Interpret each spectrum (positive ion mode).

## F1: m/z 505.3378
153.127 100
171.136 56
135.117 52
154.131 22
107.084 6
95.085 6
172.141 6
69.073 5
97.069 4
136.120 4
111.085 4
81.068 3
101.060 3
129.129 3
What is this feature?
[M+H]+ of C26H48O9; probably Rha-C10-C10, CCCCCCCC(CC(=O)O)OC(=O)CC(CCCCCCC)OC1OC(C)C(O)C(O)C1O or a near isomer. Estimated probability 0.78. tR 306 s.
Assigned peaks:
95.085 C7H11+
107.084 C8H11+
135.117 C10H15+
153.127 C10H17O+
171.136 C10H19O2+
Structure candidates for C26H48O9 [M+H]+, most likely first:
0.78 Rha-C10-C10, CCCCCCCC(CC(=O)O)OC(=O)CC(CCCCCCC)OC1OC(C)C(O)C(O)C1O
0.22 not listed

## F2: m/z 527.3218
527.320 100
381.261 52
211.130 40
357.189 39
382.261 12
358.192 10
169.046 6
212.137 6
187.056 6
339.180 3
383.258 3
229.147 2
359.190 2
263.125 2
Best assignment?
[M+Na]+ of C26H48O9; probably Rha-C10-C10, CCCCCCCC(CC(=O)O)OC(=O)CC(CCCCCCC)OC1OC(C)C(O)C(O)C1O or a near isomer. Estimated probability 0.79. tR 307 s.
Assigned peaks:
169.046 C6H10NaO4+
339.180 C16H28NaO6+
381.261 C20H38NaO5+
527.320 C26H48NaO9+ (precursor)
Structure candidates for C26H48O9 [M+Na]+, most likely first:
0.79 Rha-C10-C10, CCCCCCCC(CC(=O)O)OC(=O)CC(CCCCCCC)OC1OC(C)C(O)C(O)C1O
0.21 not listed

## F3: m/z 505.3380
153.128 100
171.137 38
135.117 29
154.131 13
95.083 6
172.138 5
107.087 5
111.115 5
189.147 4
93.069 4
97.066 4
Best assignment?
[M+H]+ of C26H48O9; probably Rha-C10-C10, CCCCCCCC(CC(=O)O)OC(=O)CC(CCCCCCC)OC1OC(C)C(O)C(O)C1O or a near isomer. Estimated probability 0.79. tR 308 s.
Assigned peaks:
93.069 C7H9+
97.066 C6H9O+
107.087 C8H11+
135.117 C10H15+
153.128 C10H17O+
171.137 C10H19O2+
189.147 C10H21O3+
Structure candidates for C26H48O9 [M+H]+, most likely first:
0.79 Rha-C10-C10, CCCCCCCC(CC(=O)O)OC(=O)CC(CCCCCCC)OC1OC(C)C(O)C(O)C1O
0.21 not listed

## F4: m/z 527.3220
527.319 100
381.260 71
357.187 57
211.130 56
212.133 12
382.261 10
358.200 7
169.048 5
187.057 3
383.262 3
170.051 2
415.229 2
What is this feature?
[M+Na]+ of C26H48O9; probably Rha-C10-C10, CCCCCCCC(CC(=O)O)OC(=O)CC(CCCCCCC)OC1OC(C)C(O)C(O)C1O or a near isomer. Estimated probability 0.80. tR 309 s.
Assigned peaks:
187.057 C6H12NaO5+
211.130 C10H20NaO3+
381.260 C20H38NaO5+
527.319 C26H48NaO9+ (precursor)
Structure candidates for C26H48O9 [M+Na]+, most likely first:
0.80 Rha-C10-C10, CCCCCCCC(CC(=O)O)OC(=O)CC(CCCCCCC)OC1OC(C)C(O)C(O)C1O
0.20 not listed

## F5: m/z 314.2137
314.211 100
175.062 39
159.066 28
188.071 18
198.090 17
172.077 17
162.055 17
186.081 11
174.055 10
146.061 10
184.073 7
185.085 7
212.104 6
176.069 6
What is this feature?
Likely formula C20H27NO2 ([M+H]+, ion C20H28NO2+). Estimated probability 0.72. tR 310 s.
Assigned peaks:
146.061 C9H8NO+
162.055 C9H8NO2+
172.077 C11H10NO+
174.055 C10H8NO2+
176.069 C10H10NO2+
188.071 C11H10NO2+
198.090 C13H12NO+
212.104 C14H14NO+
314.211 C20H28NO2+ (precursor)

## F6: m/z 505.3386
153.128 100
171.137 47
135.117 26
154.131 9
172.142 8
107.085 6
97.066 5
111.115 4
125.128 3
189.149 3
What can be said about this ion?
[M+H]+ of C26H48O9; probably Rha-C10-C10, CCCCCCCC(CC(=O)O)OC(=O)CC(CCCCCCC)OC1OC(C)C(O)C(O)C1O or a near isomer. Estimated probability 0.80. tR 310 s.
Assigned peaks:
97.066 C6H9O+
107.085 C8H11+
111.115 C8H15+
135.117 C10H15+
153.128 C10H17O+
171.137 C10H19O2+
Structure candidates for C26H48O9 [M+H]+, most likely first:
0.80 Rha-C10-C10, CCCCCCCC(CC(=O)O)OC(=O)CC(CCCCCCC)OC1OC(C)C(O)C(O)C1O
0.20 not listed

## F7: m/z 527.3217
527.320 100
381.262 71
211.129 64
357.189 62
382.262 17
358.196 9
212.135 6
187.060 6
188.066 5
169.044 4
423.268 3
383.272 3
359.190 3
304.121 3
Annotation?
[M+Na]+ of C26H48O9; probably Rha-C10-C10, CCCCCCCC(CC(=O)O)OC(=O)CC(CCCCCCC)OC1OC(C)C(O)C(O)C1O or a near isomer. Estimated probability 0.80. tR 311 s.
Assigned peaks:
187.060 C8H11O5+
211.129 C10H20NaO3+
381.262 C20H38NaO5+
423.268 C22H40NaO6+
527.320 C26H48NaO9+ (precursor)
Structure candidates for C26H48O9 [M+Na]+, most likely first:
0.80 Rha-C10-C10, CCCCCCCC(CC(=O)O)OC(=O)CC(CCCCCCC)OC1OC(C)C(O)C(O)C1O
0.20 not listed

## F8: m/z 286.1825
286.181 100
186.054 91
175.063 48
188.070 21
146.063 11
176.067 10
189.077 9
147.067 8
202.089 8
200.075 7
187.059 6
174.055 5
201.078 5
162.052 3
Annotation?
Reads as calcium adduct ion (CaC15H29NNa+). Estimated probability 0.79. tR 312 s.

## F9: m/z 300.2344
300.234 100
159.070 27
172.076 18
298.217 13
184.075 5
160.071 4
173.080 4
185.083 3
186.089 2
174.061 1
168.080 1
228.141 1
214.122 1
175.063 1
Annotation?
[M+H]+ of C20H29NO; probably 2-Undecyl-4(1H)-quinolinone, CCCCCCCCCCCc1cc(=O)c2ccccc2[nH]1 or a near isomer. Likely class: Quinolines and derivatives. Estimated probability 0.72. tR 313 s.
Assigned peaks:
172.076 C11H10NO+
300.234 C20H30NO+ (precursor)
Structure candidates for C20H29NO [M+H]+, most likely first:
0.72 2-Undecyl-4(1H)-quinolinone, CCCCCCCCCCCc1cc(=O)c2ccccc2[nH]1
0.28 not listed

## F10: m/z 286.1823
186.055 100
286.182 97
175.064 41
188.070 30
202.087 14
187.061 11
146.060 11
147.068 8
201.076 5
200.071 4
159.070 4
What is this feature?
Reads as calcium adduct ion (CaC15H29NNa+). Estimated probability 0.79. tR 314 s.

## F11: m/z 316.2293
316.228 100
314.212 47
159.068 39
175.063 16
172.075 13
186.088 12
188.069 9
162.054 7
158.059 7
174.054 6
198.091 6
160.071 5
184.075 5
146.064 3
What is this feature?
Likely formula C20H29NO2 ([M+H]+, ion C20H30NO2+). Likely class: Quinolines and derivatives. Estimated probability 0.96. tR 314 s.
Assigned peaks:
158.059 C10H8NO+
162.054 C9H8NO2+
172.075 C11H10NO+
174.054 C10H8NO2+
188.069 C11H10NO2+
316.228 C20H30NO2+ (precursor)
Structure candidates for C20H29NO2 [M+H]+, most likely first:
0.46 1-hydroxy-2-undecylquinolin-4-one, CCCCCCCCCCCc1cc(=O)c2ccccc2n1O
0.06 3-hydroxy-2-undecyl-1H-quinolin-4-one, CCCCCCCCCCCc1[nH]c2ccccc2c(=O)c1O
0.04 2-decyl-1-hydroxy-3-methylquinolin-4-one, CCCCCCCCCCc1c(C)c(=O)c2ccccc2n1O
0.44 not listed

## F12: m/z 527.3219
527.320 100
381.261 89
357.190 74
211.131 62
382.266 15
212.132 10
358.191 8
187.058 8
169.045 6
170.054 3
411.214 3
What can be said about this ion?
[M+Na]+ of C26H48O9; probably Rha-C10-C10, CCCCCCCC(CC(=O)O)OC(=O)CC(CCCCCCC)OC1OC(C)C(O)C(O)C1O or a near isomer. Likely class: Fatty Acyls. Estimated probability 0.80. tR 318 s.
Assigned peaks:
187.058 C6H12NaO5+
381.261 C20H38NaO5+
527.320 C26H48NaO9+ (precursor)
Structure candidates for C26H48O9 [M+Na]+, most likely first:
0.80 Rha-C10-C10, CCCCCCCC(CC(=O)O)OC(=O)CC(CCCCCCC)OC1OC(C)C(O)C(O)C1O
0.20 not listed

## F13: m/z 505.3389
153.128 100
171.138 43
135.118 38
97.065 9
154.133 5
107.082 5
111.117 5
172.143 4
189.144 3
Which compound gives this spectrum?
[M+H]+ of C26H48O9; probably Rha-C10-C10, CCCCCCCC(CC(=O)O)OC(=O)CC(CCCCCCC)OC1OC(C)C(O)C(O)C1O or a near isomer. Estimated probability 0.80. tR 318 s.
Assigned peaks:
97.065 C6H9O+
111.117 C8H15+
135.118 C10H15+
153.128 C10H17O+
171.138 C10H19O2+
Structure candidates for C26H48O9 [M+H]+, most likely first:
0.80 Rha-C10-C10, CCCCCCCC(CC(=O)O)OC(=O)CC(CCCCCCC)OC1OC(C)C(O)C(O)C1O
0.20 not listed

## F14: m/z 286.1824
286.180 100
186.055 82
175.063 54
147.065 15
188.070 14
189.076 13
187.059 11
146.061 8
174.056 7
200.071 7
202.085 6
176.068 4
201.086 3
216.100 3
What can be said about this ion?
Reads as calcium adduct ion (CaC15H29NNa+). Estimated probability 0.79. tR 320 s.

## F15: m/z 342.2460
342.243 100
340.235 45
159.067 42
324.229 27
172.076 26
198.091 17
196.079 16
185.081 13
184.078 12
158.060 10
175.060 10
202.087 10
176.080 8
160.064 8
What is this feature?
Tentative composition C22H32NO2+. Estimated probability 0.79. tR 320 s.
Assigned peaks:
158.060 C10H8NO+
172.076 C11H10NO+
198.091 C13H12NO+
202.087 C12H12NO2+
324.229 C22H30NO+ loss of H2O
342.243 C22H32NO2+ (precursor)

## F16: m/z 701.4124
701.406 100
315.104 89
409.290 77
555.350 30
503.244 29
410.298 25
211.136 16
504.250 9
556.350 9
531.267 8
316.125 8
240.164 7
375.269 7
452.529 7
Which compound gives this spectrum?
[M+Na]+ of C34H62O13; a weak lead is CCCCCCCCCC(CC(=O)O)OC(=O)CC(CCCCCCC)OC1OC(C)C(O)C(O)C1OC1OC(C)C(O)C(O)C1O or something close to it. Estimated probability 0.52. tR 320 s.
Assigned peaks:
409.290 C22H42NaO5+
555.350 C28H52NaO9+
701.406 C34H62NaO13+ (precursor)
Structure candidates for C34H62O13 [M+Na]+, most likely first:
0.38 CCCCCCCCCC(CC(=O)O)OC(=O)CC(CCCCCCC)OC1OC(C)C(O)C(O)C1OC1OC(C)C(O)C(O)C1O
0.62 not listed

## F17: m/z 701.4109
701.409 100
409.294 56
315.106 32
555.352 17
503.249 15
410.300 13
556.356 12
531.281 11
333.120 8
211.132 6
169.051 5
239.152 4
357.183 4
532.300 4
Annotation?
[M+Na]+ of C34H62O13; a weak lead is CCCCCCCCCC(CC(=O)O)OC(=O)CC(CCCCCCC)OC1OC(C)C(O)C(O)C1OC1OC(C)C(O)C(O)C1O or something close to it. Estimated probability 0.52. tR 322 s.
Assigned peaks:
169.051 C8H9O4+
701.409 C34H62NaO13+ (precursor)
Structure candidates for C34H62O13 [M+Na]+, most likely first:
0.38 CCCCCCCCCC(CC(=O)O)OC(=O)CC(CCCCCCC)OC1OC(C)C(O)C(O)C1OC1OC(C)C(O)C(O)C1O
0.62 not listed

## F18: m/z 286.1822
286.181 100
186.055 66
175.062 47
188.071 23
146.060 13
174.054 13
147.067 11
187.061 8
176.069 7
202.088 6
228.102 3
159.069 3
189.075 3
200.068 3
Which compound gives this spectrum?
Reads as calcium adduct ion (CaC15H29NNa+). Estimated probability 0.79. tR 324 s.

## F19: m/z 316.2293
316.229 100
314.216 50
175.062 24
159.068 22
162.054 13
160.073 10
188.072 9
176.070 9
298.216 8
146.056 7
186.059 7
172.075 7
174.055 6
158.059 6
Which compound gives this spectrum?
Likely formula C20H29NO2 ([M+H]+, ion C20H30NO2+). Estimated probability 0.95. tR 324 s.
Assigned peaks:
158.059 C10H8NO+
162.054 C9H8NO2+
172.075 C11H10NO+
174.055 C10H8NO2+
176.070 C10H10NO2+
188.072 C11H10NO2+
298.216 C20H28NO+ loss of H2O
316.229 C20H30NO2+ (precursor)
Structure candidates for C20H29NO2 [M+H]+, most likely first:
0.46 1-hydroxy-2-undecylquinolin-4-one, CCCCCCCCCCCc1cc(=O)c2ccccc2n1O
0.06 3-hydroxy-2-undecyl-1H-quinolin-4-one, CCCCCCCCCCCc1[nH]c2ccccc2c(=O)c1O
0.04 2-decyl-1-hydroxy-3-methylquinolin-4-one, CCCCCCCCCCc1c(C)c(=O)c2ccccc2n1O
0.44 not listed

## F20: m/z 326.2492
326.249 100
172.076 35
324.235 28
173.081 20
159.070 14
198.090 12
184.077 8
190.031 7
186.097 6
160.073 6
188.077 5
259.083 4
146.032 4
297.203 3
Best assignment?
Likely formula C22H31NO ([M+H]+, ion C22H32NO+). tR 324 s.

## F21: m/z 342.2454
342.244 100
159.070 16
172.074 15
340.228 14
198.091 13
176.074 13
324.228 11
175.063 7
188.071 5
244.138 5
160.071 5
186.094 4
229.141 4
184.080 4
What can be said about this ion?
The ion is C22H32NO2+. A better scan would help confirm this. tR 324 s.

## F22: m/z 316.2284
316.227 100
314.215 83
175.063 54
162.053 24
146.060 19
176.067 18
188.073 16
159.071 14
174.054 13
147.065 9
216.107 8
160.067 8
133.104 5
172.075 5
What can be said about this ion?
Reads as calcium adduct ion (CaC17H35NNa+). Estimated probability 0.68. tR 326 s.

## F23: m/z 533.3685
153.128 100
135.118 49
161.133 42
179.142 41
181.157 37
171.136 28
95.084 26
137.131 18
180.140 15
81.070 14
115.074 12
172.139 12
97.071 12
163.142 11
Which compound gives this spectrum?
Tentative composition C28H53O9+. A better scan would help confirm this. Estimated probability 0.76. tR 327 s.
Assigned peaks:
81.070 C6H9+
95.084 C7H11+
115.074 C6H11O2+
135.118 C10H15+
137.131 C10H17+
153.128 C10H17O+
161.133 C12H17+
179.142 C12H19O+
181.157 C12H21O+
Structure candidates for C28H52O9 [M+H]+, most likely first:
0.28 CCCCCCCCCC(CC(=O)OC(CCCCCCC)CC(=O)O)OC1OC(C)C(O)C(O)C1O
0.25 CCCCCCCCCC(CC(=O)O)OC(=O)CC(CCCCCCC)OC1OC(C)C(O)C(O)C1O
0.47 not listed

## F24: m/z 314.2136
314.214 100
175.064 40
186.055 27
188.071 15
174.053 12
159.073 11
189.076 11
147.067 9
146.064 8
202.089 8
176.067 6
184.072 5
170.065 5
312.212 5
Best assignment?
Tentative composition C20H28NO2+. Estimated probability 0.61. tR 328 s.
Assigned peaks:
186.055 C11H8NO2+
188.071 C11H10NO2+
Structure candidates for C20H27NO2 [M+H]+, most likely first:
0.31 1-hydroxy-2-[(Z)-undec-4-enyl]quinolin-4-one, CCCCCCC=CCCCc1cc(=O)c2ccccc2n1O
0.11 1-methoxy-3-methyl-2-[(E)-non-2-enyl]quinolin-4-one, CCCCCCC=CCc1c(C)c(=O)c2ccccc2n1OC
0.04 2-((Z)-undec-4'-enyl)-4-hydroxyquinoline N-oxide, CCCCCCC=CCCCc1cc(O)c2ccccc2[n+]1[O-]
0.54 not listed

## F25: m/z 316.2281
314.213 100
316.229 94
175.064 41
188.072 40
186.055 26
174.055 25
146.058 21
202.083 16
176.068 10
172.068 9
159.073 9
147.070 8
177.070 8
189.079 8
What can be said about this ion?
Reads as calcium adduct ion (CaC17H35NNa+). Estimated probability 0.68. tR 329 s.

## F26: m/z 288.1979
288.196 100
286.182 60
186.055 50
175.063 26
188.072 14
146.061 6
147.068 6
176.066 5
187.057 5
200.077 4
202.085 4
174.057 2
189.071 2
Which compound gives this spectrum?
Reads as calcium adduct ion (CaC17H30N+). Estimated probability 0.56. tR 330 s.

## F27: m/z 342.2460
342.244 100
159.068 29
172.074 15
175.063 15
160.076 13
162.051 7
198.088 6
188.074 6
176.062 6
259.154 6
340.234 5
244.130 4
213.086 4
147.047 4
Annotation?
The ion is C22H32NO2+. A better scan would help confirm this. Estimated probability 0.90. tR 330 s.
Assigned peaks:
160.076 C10H10NO+
172.074 C11H10NO+
244.130 C15H18NO2+ loss of C7H14
342.244 C22H32NO2+ (precursor)

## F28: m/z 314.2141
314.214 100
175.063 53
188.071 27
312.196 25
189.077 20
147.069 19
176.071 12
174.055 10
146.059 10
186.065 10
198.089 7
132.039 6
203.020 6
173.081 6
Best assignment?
Reads as metal adduct ion. Estimated probability 0.77. tR 331 s.

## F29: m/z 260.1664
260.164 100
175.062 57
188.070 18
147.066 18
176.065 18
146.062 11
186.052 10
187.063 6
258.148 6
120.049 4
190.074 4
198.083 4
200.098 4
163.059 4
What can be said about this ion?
Likely formula C16H21NO2 ([M+H]+, ion C16H22NO2+). Estimated probability 0.75. tR 332 s.
Assigned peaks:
146.062 C9H8NO+
188.070 C11H10NO2+ loss of C5H12
260.164 C16H22NO2+ (precursor)
Structure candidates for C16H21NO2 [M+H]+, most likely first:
0.24 2-heptyl-3-hydroxy-4(1H)-Quinolone, CCCCCCCc1nc2ccccc2c(O)c1O
0.76 not listed

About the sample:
Organism: Pseudomonas aeruginosa
Instrument: microTOF LC
Preparation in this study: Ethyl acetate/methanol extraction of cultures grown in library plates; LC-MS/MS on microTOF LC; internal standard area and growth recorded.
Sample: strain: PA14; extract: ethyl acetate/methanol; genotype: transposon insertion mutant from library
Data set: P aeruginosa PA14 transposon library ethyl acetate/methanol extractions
